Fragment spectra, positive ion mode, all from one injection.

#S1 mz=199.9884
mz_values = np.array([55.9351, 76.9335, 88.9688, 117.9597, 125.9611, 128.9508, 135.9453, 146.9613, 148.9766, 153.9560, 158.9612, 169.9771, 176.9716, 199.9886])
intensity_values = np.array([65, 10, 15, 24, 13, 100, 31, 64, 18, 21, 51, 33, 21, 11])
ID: Reads as inorganic or metal-containing ion. Estimated probability 0.80. Retention time: 351 s.

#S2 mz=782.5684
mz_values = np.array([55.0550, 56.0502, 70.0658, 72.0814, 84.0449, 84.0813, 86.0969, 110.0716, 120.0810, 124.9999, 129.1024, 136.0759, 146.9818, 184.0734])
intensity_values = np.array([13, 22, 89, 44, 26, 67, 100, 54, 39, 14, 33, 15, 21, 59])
ann = ["C4H7+", "C3H6N+", "C4H8N+", "C4H10N+", "C4H6NO+", "C5H10N+", "C5H12N+", "", "C8H10N+", "C2H6O4P+", "", "C8H10NO+", "", "C5H15NO4P+"]
ID: Likely the lipid PC 36:4 (C44H80NO8P, [M+H]+). A better scan would help confirm this. Estimated probability 0.71. Retention time: 350 s.

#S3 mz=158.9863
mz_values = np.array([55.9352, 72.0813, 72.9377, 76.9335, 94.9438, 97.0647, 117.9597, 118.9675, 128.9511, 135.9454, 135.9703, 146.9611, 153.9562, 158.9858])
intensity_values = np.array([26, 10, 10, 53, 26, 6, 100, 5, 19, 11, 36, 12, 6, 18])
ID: Reads as inorganic or metal-containing ion. Estimated probability 0.80. Retention time: 355 s.

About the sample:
Organism or sample type: Golden Syrian hamster
MS platform: Q Exactive Plus
Sample: method: C8 column, positive mode, Q Exactive Plus; material: liver; treatment: no antibiotics; health: infected with Leishmania donovani
Title: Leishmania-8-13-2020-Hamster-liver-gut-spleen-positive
